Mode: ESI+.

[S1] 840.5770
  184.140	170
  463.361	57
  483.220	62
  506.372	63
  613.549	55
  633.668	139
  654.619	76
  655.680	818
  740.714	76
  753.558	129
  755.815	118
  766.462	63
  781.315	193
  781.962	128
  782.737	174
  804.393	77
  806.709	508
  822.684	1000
Ion formula probably C46H83NO10P+. A better scan would help confirm this. Some main peaks are unassigned, so the spectrum may be mixed. Observed at 42.3 min.

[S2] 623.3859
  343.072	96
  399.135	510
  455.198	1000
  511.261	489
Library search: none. Tentative formulas, best first: C38H56O5P+ (96% of fragment height). Observed at 42.4 min.

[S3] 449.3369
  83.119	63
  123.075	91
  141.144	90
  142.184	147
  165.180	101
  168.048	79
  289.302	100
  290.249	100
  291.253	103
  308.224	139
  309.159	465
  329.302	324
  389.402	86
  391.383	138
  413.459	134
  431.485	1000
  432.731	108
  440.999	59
Ion formula probably C26H45N2O4+. A better scan would help confirm this. Some main peaks are unassigned, so the spectrum may be mixed. Observed at 43.1 min.

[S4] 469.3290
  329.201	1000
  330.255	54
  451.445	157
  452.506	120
Ion formula probably C28H46NaO4+. Another ion of the same compound would help confirm this. Observed at 43.9 min.

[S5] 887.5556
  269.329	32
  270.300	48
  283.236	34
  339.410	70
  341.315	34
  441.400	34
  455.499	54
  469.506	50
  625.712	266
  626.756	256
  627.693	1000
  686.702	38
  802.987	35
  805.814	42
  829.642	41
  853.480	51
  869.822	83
Ion formula probably C47H82O13P+. What was isolated is the M+2 isotope of that ion. Observed at 43.8 min.

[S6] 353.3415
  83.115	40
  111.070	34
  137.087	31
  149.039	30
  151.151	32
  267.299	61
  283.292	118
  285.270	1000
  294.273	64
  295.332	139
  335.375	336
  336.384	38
The ion is C23H45O2+. A better scan would help confirm this. Some main peaks are unassigned, so the spectrum may be mixed. Observed at 43.0 min.

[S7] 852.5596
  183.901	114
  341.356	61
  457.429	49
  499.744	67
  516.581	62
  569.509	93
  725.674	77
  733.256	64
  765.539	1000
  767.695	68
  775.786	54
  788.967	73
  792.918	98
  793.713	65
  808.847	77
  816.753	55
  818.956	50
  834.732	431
Ion formula probably C43H83NO13P+. Another ion of the same compound would help confirm this. Observed at 42.8 min.

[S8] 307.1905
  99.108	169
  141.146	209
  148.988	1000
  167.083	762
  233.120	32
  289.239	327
The ion is C18H27O4+. A better scan would help confirm this. Some main peaks are unassigned, so the spectrum may be mixed. Observed at 43.9 min.

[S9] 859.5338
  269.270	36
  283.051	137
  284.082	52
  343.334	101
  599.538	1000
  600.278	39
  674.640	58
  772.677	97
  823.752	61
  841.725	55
Ion formula probably C50H76NaO10+. Observed at 42.3 min.

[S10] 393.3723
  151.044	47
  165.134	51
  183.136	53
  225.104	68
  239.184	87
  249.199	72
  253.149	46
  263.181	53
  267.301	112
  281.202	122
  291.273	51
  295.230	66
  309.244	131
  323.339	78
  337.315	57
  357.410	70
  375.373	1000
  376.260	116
Ion formula probably C26H49O2+. A better scan would help confirm this. Some main peaks are unassigned, so the spectrum may be mixed. Observed at 43.5 min.

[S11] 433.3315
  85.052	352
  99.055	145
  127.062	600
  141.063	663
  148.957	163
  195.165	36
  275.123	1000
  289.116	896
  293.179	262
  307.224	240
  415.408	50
Ion formula probably C27H45O4+. A better scan would help confirm this. Some main peaks are unassigned, so the spectrum may be mixed. Observed at 42.5 min.

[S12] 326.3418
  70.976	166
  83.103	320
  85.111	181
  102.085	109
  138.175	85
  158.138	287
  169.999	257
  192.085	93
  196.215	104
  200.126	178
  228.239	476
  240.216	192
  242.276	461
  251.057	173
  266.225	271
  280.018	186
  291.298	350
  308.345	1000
Ion formula probably C21H44NO+. A better scan would help confirm this. Some main peaks are unassigned, so the spectrum may be mixed. Observed at 43.7 min.

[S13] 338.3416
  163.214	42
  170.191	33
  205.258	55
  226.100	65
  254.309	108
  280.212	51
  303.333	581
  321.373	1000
Ion formula probably C22H44NO+. A better scan would help confirm this. Some main peaks are unassigned, so the spectrum may be mixed. Observed at 42.8 min.

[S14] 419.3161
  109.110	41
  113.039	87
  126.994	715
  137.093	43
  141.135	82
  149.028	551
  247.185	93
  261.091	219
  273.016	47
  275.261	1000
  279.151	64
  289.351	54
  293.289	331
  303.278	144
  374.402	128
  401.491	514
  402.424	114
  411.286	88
The ion is C26H43O4+. A better scan would help confirm this. Some main peaks are unassigned, so the spectrum may be mixed. Observed at 42.3 min.

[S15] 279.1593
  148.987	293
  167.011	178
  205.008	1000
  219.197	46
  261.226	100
The ion is C16H23O4+. A better scan would help confirm this. Some main peaks are unassigned, so the spectrum may be mixed. Observed at 42.4 min.

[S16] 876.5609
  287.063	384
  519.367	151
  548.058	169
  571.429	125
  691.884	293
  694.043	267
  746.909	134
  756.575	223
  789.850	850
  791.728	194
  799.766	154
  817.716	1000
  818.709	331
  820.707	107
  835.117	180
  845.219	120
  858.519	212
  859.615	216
Ion formula probably C45H83NO13P+. Some main peaks are unassigned, so the spectrum may be mixed. Observed at 42.2 min.

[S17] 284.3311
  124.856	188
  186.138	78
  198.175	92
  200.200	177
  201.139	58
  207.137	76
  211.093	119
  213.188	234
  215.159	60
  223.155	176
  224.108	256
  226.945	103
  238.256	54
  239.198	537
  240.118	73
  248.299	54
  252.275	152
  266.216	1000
Ion formula probably C19H42N+. Some main peaks are unassigned, so the spectrum may be mixed. Observed at 42.6 min.

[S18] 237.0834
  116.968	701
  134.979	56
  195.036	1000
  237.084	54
Probably not a sample metabolite as such: calcium adduct ion, CaC8H21O3S+. Observed at 42.7 min.

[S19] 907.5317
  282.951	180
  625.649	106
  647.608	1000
C47H81NaO13P+; most likely C47H81O13P as [M+Na]+. No structure assigned. A better scan would help confirm this. Observed at 43.2 min.

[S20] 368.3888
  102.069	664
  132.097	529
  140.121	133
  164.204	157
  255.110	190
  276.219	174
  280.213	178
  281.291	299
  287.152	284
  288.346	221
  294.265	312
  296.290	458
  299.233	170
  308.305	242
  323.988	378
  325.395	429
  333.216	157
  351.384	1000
Ion formula probably C24H50NO+. A better scan would help confirm this. Observed at 43.4 min.

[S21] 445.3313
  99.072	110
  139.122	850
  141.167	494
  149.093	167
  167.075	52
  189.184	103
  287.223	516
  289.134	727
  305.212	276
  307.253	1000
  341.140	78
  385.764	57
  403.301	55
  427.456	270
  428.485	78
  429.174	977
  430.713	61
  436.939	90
Ion formula probably C28H45O4+. A better scan would help confirm this. Some main peaks are unassigned, so the spectrum may be mixed. Observed at 42.8 min.

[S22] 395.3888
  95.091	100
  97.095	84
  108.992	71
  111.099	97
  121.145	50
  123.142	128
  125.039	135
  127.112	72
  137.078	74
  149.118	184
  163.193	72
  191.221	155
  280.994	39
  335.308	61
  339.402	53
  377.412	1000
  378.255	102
The ion is C26H51O2+. A better scan would help confirm this. Some main peaks are unassigned, so the spectrum may be mixed. Observed at 42.9 min.

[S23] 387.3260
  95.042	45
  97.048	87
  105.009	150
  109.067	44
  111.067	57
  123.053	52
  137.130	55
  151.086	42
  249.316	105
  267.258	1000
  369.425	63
The ion is C26H43O2+. A better scan would help confirm this. Some main peaks are unassigned, so the spectrum may be mixed. Observed at 43.2 min.

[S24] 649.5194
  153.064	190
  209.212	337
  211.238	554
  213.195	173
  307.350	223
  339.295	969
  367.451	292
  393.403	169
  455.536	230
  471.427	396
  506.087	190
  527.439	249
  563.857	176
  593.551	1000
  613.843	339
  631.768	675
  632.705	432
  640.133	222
Ion formula probably C43H69O4+. Some main peaks are unassigned, so the spectrum may be mixed. Observed at 42.6 min.

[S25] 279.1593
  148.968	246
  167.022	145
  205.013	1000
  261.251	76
The ion is C16H23O4+. A better scan would help confirm this. Some main peaks are unassigned, so the spectrum may be mixed. Observed at 43.4 min.

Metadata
Source: Homo sapiens
Instrument: LTQ Orbitrap Velos
Method: lipidomics LC-MS/MS, positive mode, HSS T3, LTQ Orbitrap Velos
Time: 0 h
Material: primary lung fibroblasts
Treatment: mock infection (no virus)
Title: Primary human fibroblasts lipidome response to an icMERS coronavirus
